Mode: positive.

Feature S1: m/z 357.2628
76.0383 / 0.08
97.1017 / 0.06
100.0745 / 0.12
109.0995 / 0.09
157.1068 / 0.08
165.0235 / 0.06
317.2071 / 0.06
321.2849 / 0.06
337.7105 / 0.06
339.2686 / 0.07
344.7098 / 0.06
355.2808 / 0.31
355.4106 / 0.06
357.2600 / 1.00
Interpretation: Mass differences fit HCl to 321.2849. Low-mass fragments fit 97.1017 C7H13+, 76.0383 C2H6NO2+. Elutes at 7.3 min.

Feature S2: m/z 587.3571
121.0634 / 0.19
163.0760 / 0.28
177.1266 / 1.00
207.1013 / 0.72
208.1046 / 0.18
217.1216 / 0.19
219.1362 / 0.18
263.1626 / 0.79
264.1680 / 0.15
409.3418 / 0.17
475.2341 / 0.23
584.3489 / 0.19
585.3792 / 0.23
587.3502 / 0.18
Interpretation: [M+H]+ of C34H50O8; a weak lead is Cc1cc(CCC(=O)OCCOCCOCCOC(=O)CCc2cc(C)c(O)c(C(C)(C)C)c2)cc(C(C)(C)C)c1O or something close to it. Elutes at 7.1 min.
Ranked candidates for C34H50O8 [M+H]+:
- Cc1cc(CCC(=O)OCCOCCOCCOC(=O)CCc2cc(C)c(O)c(C(C)(C)C)c2)cc(C(C)(C)C)c1O 0.43
- not listed 0.57
Peaks:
- 475.2341 C26H35O8+
- 263.1626 C16H23O3+
- 217.1216 C14H17O2+
- 207.1013 C12H15O3+
- 177.1266 C12H17O+
- 163.0760 C10H11O2+

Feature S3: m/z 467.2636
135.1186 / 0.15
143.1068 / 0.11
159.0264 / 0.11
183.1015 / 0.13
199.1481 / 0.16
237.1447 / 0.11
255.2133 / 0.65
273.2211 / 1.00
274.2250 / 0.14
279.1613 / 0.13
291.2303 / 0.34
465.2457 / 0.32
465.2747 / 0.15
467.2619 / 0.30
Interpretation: Ion formula probably C25H39O8+. This scan alone may not settle the call. Elutes at 4.6 min.
Ranked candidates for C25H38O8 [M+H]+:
- Androsterone glucuronide, CC12CCC3C(CCC4CC(OC5OC(C(=O)O)C(O)C(O)C5O)CCC43C)C1CCC2=O 0.23
- not listed 0.77
Peaks:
- 467.2619 precursor
- 291.2303 C19H31O2+
- 273.2211 C19H29O+
- 199.1481 C15H19+
- 183.1015 C10H15O3+
- 143.1068 C8H15O2+

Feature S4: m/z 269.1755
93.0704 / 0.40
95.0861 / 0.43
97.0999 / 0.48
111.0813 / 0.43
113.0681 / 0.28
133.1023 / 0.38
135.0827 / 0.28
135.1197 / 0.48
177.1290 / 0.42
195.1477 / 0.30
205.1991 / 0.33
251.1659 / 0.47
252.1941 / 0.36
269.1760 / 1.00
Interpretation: Ion formula probably C15H25O4+. This scan alone may not settle the call. Much of the strong signal is not assigned to this ion. Elutes at 5.3 min.

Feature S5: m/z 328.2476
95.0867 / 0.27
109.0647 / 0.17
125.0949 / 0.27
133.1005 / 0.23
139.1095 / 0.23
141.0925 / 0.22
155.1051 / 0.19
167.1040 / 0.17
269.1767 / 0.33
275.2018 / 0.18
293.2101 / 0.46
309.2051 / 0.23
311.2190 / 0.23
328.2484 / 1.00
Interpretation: Ion formula probably C18H34NO4+. This scan alone may not settle the call. Elutes at 4.9 min.

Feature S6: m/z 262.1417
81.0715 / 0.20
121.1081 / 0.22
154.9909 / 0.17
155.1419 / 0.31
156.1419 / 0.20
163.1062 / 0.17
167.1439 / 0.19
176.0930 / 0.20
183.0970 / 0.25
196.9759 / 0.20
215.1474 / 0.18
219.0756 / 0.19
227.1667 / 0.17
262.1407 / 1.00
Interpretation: Ion formula probably C13H21NNaO3+. This ion alone may not settle the call. Much of the strong signal is not assigned to this ion. Elutes at 4.6 min.

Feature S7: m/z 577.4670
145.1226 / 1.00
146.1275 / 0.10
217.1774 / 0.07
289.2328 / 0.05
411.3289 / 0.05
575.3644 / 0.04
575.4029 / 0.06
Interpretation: Ion formula probably C32H65O8+. Elutes at 7.8 min.
Peaks:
- 145.1226 C8H17O2+

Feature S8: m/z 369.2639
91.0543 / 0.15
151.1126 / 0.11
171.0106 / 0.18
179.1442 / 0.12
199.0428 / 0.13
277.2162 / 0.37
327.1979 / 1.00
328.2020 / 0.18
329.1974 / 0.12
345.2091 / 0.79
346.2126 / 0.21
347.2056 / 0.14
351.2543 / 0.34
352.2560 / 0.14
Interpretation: Ion formula probably C21H37O5+. This scan alone may not settle the call. Much of the strong signal is not assigned to this ion. Elutes at 6.1 min.

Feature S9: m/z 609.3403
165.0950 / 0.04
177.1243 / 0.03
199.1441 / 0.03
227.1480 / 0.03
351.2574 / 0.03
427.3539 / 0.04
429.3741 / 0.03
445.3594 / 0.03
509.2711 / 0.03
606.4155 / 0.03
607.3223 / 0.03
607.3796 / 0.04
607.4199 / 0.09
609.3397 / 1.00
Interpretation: The ion is C34H50NaO8+. This ion alone may not settle the call. Elutes at 7.1 min.

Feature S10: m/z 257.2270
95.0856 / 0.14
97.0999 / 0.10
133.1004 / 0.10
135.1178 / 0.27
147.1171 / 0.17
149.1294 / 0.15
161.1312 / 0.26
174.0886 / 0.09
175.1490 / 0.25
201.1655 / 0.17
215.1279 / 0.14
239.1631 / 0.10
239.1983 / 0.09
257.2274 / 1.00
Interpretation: Ion formula probably C19H29+. Elutes at 4.6 min.

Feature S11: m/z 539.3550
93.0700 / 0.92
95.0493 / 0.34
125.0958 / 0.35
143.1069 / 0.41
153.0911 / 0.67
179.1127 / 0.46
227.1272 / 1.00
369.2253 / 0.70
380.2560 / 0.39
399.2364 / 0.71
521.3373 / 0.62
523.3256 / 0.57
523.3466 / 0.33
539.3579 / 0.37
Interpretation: Low-mass fragments fit 93.0700 C7H9+. Elutes at 5.8 min.

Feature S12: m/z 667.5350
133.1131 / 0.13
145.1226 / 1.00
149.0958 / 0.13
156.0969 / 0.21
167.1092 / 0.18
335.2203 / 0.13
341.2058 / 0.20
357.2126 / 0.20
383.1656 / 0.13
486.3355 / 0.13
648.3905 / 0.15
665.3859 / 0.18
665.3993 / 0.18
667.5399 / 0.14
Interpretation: Low-mass fragments fit 145.1226 C8H17O2+. Elutes at 6.2 min.

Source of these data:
Listed for the study as a whole: Homo sapiens, environmental samples
MS platform: maXis
Preparation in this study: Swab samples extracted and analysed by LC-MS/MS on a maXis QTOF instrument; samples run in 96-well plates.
Material: house floor surface
Dataset: Amazon skin and environmental samples
Keywords: Amazon, skin, environment
